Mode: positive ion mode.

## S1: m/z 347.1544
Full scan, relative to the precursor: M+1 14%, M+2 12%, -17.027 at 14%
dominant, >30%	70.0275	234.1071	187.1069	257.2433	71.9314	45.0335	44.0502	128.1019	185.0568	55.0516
Fragments with one fitting formula: 45.0335 C2H5O+. tR 4.3 min. Energy setting: 20.

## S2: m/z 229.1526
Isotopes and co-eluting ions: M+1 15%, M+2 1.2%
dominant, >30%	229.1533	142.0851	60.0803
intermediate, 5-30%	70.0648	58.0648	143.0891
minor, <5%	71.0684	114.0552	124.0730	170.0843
[M]+ of C11H21N2O3; best candidate, uncertain: Tmap, CC(C(=O)N1CCCC1C(=O)[O-])[N+](C)(C)C. Class: Carboxylic acids and derivatives. Estimated probability 0.70. tR 4.3 min. Energy setting: 20.
Annotated peaks: 58.0648 C3H8N+ | 60.0803 C3H10N+ | 70.0648 C4H8N+ | 142.0851 C7H12NO2+ | 229.1533 C11H21N2O3+ precursor
Ranked candidates for C11H20N2O3 [M]+: 0.70 Tmap, CC(C(=O)N1CCCC1C(=O)[O-])[N+](C)(C)C | 0.30 other

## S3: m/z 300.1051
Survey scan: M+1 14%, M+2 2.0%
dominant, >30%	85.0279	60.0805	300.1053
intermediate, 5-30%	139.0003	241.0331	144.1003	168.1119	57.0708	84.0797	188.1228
Likely formula C13H17NO7 ([M+H]+, ion C13H18NO7+). Class: Furans. This scan alone may not settle the call. Estimated probability 0.89. tR 4.3 min. Energy setting: 20.
Annotated peaks: 60.0805 C3H10N+ | 84.0797 C5H10N+ | 85.0279 C4H5O2+ | 144.1003 C7H14NO2+ | 241.0331 C10H9O7+ | 300.1053 C13H18NO7+ precursor
Ranked candidates for C13H17NO7 [M+H]+: 0.18 C[N+](C)(C)CC(CC(=O)[O-])OC(=O)c1ccc(C(=O)O)o1 (in silico) | 0.82 other

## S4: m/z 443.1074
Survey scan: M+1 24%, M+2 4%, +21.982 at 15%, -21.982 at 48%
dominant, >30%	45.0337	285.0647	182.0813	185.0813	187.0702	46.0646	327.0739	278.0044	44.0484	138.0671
Fragments with one fitting formula: 46.0646 C2H8N+, 45.0337 C2H5O+. tR 4.3 min. Energy setting: 20.

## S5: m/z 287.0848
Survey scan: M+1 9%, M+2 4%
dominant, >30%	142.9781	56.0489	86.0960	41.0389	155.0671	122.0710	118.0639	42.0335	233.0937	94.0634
Fragments with one fitting formula: 118.0639 C8H8N+, 86.0960 C5H12N+, 56.0489 C3H6N+, 42.0335 C2H4N+. tR 4.3 min. Energy setting: 20.

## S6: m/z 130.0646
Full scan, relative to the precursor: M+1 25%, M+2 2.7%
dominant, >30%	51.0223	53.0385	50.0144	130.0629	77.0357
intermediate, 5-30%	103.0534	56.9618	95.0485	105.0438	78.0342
Likely formula C9H7N ([M+H]+, ion C9H8N+). Estimated probability 0.82. tR 4.3 min. Energy setting: 20.
Annotated peaks: 50.0144 C4H2+• | 51.0223 C4H3+ | 53.0385 C4H5+ | 78.0342 C5H4N+ | 103.0534 C8H7+ | 130.0629 C9H8N+ precursor
Ranked candidates: 0.48 Quinoline, c1ccc2ncccc2c1 as [M+H]+ | 0.06 Isoquinoline, c1ccc2cnccc2c1 as [M+H]+ | 0.05 pentacyclo[5.1.0.02,4.03,5.06,8]octane-3-carbonitrile, N#CC12C3C4C5C4C5C1C32 as [M+H]+ | 0.04 Quinolizinium, c1cc[n+]2ccccc2c1 as [M]+ | 0.37 other

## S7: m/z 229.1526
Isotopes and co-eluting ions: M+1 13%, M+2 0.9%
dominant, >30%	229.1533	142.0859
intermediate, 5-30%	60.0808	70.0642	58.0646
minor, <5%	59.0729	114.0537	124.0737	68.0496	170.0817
[M]+ of C11H21N2O3; best candidate, uncertain: Tmap, CC(C(=O)N1CCCC1C(=O)[O-])[N+](C)(C)C. Class: Carboxylic acids and derivatives. Estimated probability 0.68. tR 4.3 min. Energy setting: 20.
Annotated peaks: 58.0646 C3H8N+ | 60.0808 C3H10N+ | 68.0496 C4H6N+ | 70.0642 C4H8N+ | 114.0537 C5H8NO2+ | 142.0859 C7H12NO2+ | 229.1533 C11H21N2O3+ precursor
Ranked candidates for C11H20N2O3 [M]+: 0.68 Tmap, CC(C(=O)N1CCCC1C(=O)[O-])[N+](C)(C)C | 0.32 other

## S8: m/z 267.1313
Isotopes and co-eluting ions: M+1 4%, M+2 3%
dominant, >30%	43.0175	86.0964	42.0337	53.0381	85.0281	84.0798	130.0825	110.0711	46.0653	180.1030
Fragments with one fitting formula: 85.0281 C4H5O2+, 84.0798 C5H10N+, 53.0381 C4H5+, 46.0653 C2H8N+, 43.0175 C2H3O+, 42.0337 C2H4N+. tR 4.3 min. Energy setting: 20.

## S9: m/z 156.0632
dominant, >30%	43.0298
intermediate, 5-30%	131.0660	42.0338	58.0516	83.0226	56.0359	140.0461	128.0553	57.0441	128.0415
Fragments with one fitting formula: 42.0338 C2H4N+. tR 4.3 min. Energy setting: 20.

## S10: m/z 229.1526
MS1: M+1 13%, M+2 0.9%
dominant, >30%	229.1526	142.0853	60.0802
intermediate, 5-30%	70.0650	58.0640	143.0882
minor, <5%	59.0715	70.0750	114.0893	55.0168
[M]+ of C11H21N2O3; best candidate, uncertain: Tmap, CC(C(=O)N1CCCC1C(=O)[O-])[N+](C)(C)C. Class: Carboxylic acids and derivatives. Estimated probability 0.68. tR 4.3 min. Energy setting: 20.
Annotated peaks: 55.0168 C3H3O+ | 58.0640 C3H8N+ | 60.0802 C3H10N+ | 70.0650 C4H8N+ | 142.0853 C7H12NO2+ | 229.1526 C11H21N2O3+ precursor
Ranked candidates for C11H20N2O3 [M]+: 0.68 Tmap, CC(C(=O)N1CCCC1C(=O)[O-])[N+](C)(C)C | 0.32 other

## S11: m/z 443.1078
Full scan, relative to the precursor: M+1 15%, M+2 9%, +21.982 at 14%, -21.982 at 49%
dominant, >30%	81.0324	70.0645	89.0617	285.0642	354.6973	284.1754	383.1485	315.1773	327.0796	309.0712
Fragments with one fitting formula: 81.0324 C5H5O+, 70.0645 C4H8N+. tR 4.3 min. Energy setting: 20.

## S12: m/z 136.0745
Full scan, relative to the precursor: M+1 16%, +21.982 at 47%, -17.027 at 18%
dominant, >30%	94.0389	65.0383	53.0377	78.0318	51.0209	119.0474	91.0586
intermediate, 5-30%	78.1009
Ion formula C8H10NO+; adduct and structure open. Much of the strong signal is not assigned to this ion. tR 4.3 min. Energy setting: 20.

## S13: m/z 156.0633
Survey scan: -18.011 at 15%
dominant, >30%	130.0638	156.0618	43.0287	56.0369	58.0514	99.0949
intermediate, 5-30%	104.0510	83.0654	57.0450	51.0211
No confident match or formula. tR 4.3 min. Energy setting: 20.

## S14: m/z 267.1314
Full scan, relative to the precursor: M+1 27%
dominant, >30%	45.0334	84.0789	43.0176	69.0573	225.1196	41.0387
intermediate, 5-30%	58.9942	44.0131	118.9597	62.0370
Fragments with one fitting formula: 45.0334 C2H5O+, 43.0176 C2H3O+, 41.0387 C3H5+. tR 4.3 min. Energy setting: 20.

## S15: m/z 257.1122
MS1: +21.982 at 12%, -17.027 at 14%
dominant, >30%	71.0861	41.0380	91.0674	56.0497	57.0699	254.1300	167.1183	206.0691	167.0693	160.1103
Fragments with one fitting formula: 167.0693 C9H11O3+, 57.0699 C4H9+, 41.0380 C3H5+. tR 4.3 min. Energy setting: 20.

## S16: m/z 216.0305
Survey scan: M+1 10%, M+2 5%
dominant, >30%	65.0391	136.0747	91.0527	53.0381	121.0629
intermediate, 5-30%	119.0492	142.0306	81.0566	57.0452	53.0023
Mass differences fit C2H2O3 to 142.0306, SO3 to 136.0747. Fragments with one fitting formula: 136.0747 C8H10NO+, 53.0381 C4H5+. tR 4.3 min. Energy setting: 20.

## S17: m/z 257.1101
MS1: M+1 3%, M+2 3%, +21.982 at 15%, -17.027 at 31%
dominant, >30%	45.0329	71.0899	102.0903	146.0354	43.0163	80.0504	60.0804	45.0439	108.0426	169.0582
Fragments with one fitting formula: 102.0903 C5H12NO+, 60.0804 C3H10N+, 45.0329 C2H5O+. tR 4.3 min. Energy setting: 20.

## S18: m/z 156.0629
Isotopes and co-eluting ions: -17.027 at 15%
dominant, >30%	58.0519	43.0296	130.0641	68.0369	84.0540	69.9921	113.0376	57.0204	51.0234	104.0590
Unknown. tR 4.3 min. Energy setting: 20.

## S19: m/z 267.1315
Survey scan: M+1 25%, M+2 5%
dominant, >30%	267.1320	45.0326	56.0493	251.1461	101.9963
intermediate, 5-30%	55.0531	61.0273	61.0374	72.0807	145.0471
Fragments with one fitting formula: 72.0807 C4H10N+, 56.0493 C3H6N+, 45.0326 C2H5O+. tR 4.3 min. Energy setting: 20.

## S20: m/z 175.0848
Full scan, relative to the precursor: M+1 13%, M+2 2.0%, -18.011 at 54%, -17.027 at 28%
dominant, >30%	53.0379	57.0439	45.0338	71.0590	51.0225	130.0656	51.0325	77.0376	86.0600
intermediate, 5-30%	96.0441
Ion formula probably C10H11N2O+. Estimated probability 0.68. tR 4.3 min. Energy setting: 20.
Annotated peaks: 45.0338 C2H5O+ | 51.0225 C4H3+ | 53.0379 C4H5+ | 57.0439 C2H5N2+ | 71.0590 C3H7N2+ | 77.0376 C6H5+ | 86.0600 C4H8NO+ | 96.0441 C5H6NO+
Ranked candidates for C10H10N2O [M+H]+: 0.09 6-Phenyl-2,3,4,5-tetrahydropyridazin-3-one, O=C1CCC(c2ccccc2)=NN1 | 0.08 3-(1,2-benzoxazol-6-yl)prop-2-en-1-amine, NCC=Cc1ccc2cnoc2c1 | 0.04 3-(1,2-benzoxazol-7-yl)prop-2-en-1-amine, NCC=Cc1cccc2cnoc12 | 0.03 3-(1,2-benzoxazol-5-yl)prop-2-en-1-amine, NCC=Cc1ccc2oncc2c1 | 0.76 other

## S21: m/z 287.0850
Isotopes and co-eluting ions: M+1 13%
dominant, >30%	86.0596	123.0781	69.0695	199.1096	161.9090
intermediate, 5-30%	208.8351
Fragments with one fitting formula: 86.0596 C4H8NO+, 69.0695 C5H9+. tR 4.3 min. Energy setting: 20.

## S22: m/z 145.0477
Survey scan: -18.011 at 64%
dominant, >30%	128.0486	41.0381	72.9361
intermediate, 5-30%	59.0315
Ion formula C6H9O4+; adduct and structure open. This scan alone may not settle the call. Much of the strong signal is not assigned to this ion. tR 4.3 min. Energy setting: 20.

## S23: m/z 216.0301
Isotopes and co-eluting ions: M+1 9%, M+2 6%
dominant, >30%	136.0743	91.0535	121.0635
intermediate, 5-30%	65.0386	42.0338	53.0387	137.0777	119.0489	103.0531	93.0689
Mass differences fit SO3 to 136.0743. Ranked ion formulas (unconfirmed): C8H10NO4S+, score 0.89. Top candidate: [M+H]+ of C8H9NO4S. Assuming C8H10NO4S+: fragment formulas: 136.0743 C8H10NO+, 121.0635 C8H9O+, 119.0489 C8H7O+, 103.0531 C8H7+, 93.0689 C7H9+, 91.0535 C7H7+, 65.0386 C5H5+, 53.0387 C4H5+, 42.0338 C2H4N+. tR 4.3 min. Energy setting: 20.

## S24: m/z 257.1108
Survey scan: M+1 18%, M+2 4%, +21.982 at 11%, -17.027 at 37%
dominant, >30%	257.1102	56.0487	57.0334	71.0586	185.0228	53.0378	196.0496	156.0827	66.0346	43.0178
Fragments with one fitting formula: 57.0334 C3H5O+, 56.0487 C3H6N+, 53.0378 C4H5+, 43.0178 C2H3O+. tR 4.3 min. Energy setting: 20.

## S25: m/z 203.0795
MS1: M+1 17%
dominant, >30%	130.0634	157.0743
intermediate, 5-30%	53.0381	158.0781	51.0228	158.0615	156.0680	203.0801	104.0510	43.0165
Likely formula C11H10N2O2 ([M+H]+, ion C11H11N2O2+). Estimated probability 0.71. tR 4.4 min. Energy setting: 20.
Annotated peaks: 51.0228 C4H3+ | 53.0381 C4H5+ | 130.0634 C9H8N+ | 157.0743 C10H9N2+ | 203.0801 C11H11N2O2+ precursor

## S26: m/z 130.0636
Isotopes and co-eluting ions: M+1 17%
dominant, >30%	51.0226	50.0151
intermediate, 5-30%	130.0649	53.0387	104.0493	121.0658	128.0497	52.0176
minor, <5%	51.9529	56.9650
Likely formula C9H7N ([M+H]+, ion C9H8N+). Estimated probability 0.82. tR 4.4 min. Energy setting: 20.
Annotated peaks: 50.0151 C4H2+• | 51.0226 C4H3+ | 53.0387 C4H5+ | 104.0493 C7H6N+ | 130.0649 C9H8N+ precursor
Ranked candidates: 0.24 Quinoline, c1ccc2ncccc2c1 as [M+H]+ | 0.06 Isoquinoline, c1ccc2cnccc2c1 as [M+H]+ | 0.05 pentacyclo[5.1.0.02,4.03,5.06,8]octane-3-carbonitrile, N#CC12C3C4C5C4C5C1C32 as [M+H]+ | 0.04 Quinolizinium, c1cc[n+]2ccccc2c1 as [M]+ | 0.61 other

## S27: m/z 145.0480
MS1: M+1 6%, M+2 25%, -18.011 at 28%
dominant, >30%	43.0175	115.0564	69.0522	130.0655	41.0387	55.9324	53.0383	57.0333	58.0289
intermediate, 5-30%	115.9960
Ion formula C6H9O4+; adduct and structure open. Much of the strong signal is not assigned to this ion. tR 4.4 min. Energy setting: 20.

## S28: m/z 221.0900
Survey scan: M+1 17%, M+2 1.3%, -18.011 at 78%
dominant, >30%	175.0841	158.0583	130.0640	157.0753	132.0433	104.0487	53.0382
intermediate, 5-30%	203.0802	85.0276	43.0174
Likely formula C11H12N2O3 ([M+H]+, ion C11H13N2O3+). Class: Indoles and derivatives. Estimated probability 0.94. tR 4.4 min. Energy setting: 20.
Annotated peaks: 43.0174 C2H3O+ | 53.0382 C4H5+ | 85.0276 C4H5O2+ | 104.0487 C7H6N+ | 130.0640 C9H8N+ | 132.0433 C8H6NO+ | 157.0753 C10H9N2+ | 158.0583 C10H8NO+ | 203.0802 C11H11N2O2+
Ranked candidates for C11H12N2O3 [M+H]+: 0.39 Oxindolylalanine, NC(CC1C(=O)Nc2ccccc21)C(=O)O | 0.05 2-amino-3-(3-hydroxyindol-3-yl)propanoic acid, NC(CC1(O)C=Nc2ccccc21)C(=O)O | 0.04 2-(3-amino-2-oxo-3,4-dihydro-1H-quinolin-4-yl)acetic acid, NC1C(=O)Nc2ccccc2C1CC(=O)O | 0.03 NC1CC2(O)C(O)c3ccccc3N2C1=O (in silico) | 0.49 other

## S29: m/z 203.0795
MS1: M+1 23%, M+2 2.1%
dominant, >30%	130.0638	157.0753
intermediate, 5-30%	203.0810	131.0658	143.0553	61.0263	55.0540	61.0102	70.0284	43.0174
Likely formula C11H10N2O2 ([M+H]+, ion C11H11N2O2+). Estimated probability 0.76. tR 4.4 min. Energy setting: 20.
Annotated peaks: 43.0174 C2H3O+ | 55.0540 C4H7+ | 70.0284 C3H4NO+ | 130.0638 C9H8N+ | 157.0753 C10H9N2+ | 203.0810 C11H11N2O2+ precursor

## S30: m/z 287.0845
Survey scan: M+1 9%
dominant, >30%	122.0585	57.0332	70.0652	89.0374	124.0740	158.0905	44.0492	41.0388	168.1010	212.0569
Fragments with one fitting formula: 70.0652 C4H8N+, 57.0332 C3H5O+, 44.0492 C2H6N+, 41.0388 C3H5+. tR 4.4 min. Energy setting: 20.

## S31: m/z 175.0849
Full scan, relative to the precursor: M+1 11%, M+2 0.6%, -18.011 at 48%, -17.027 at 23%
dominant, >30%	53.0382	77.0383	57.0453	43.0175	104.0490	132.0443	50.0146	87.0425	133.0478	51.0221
Ion formula probably C10H11N2O+. Estimated probability 0.78. tR 4.4 min. Energy setting: 20.
Annotated peaks: 43.0175 C2H3O+ | 50.0146 C4H2+• | 51.0221 C4H3+ | 53.0382 C4H5+ | 77.0383 C6H5+ | 104.0490 C7H6N+ | 132.0443 C8H6NO+

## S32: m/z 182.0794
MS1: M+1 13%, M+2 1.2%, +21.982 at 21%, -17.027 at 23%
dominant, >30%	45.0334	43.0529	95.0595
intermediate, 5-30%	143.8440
Ion formula C9H12NO3+; adduct and structure open. tR 4.4 min. Energy setting: 20.

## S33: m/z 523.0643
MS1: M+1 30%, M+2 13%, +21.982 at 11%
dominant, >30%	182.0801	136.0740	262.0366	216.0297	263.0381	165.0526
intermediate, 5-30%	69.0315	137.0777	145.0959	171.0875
Ion formula C18H23N2O12S2+; adduct and structure open. This scan alone may not settle the call. Estimated probability 0.97. tR 4.4 min. Energy setting: 20.
Annotated peaks: 136.0740 C8H10NO+ | 145.0959 C6H13N2O2+ | 165.0526 C9H9O3+ | 182.0801 C9H12NO3+ | 262.0366 C9H12NO6S+

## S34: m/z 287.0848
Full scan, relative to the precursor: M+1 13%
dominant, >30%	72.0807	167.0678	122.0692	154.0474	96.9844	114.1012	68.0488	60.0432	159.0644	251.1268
Fragments with one fitting formula: 159.0644 C7H11O4+, 72.0807 C4H10N+, 68.0488 C4H6N+. tR 4.4 min. Energy setting: 20.

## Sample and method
Source: Homo sapiens
Mass spectrometer: Bruker TIMS tof MS
Run details: material: urine; extract: FASP residue (concentrate); chromatography: Reversed phase; Bruker Intensity Solo 1.8 C18-2 (2.1 × 100 mm 1.8 μm 90 Å)
Data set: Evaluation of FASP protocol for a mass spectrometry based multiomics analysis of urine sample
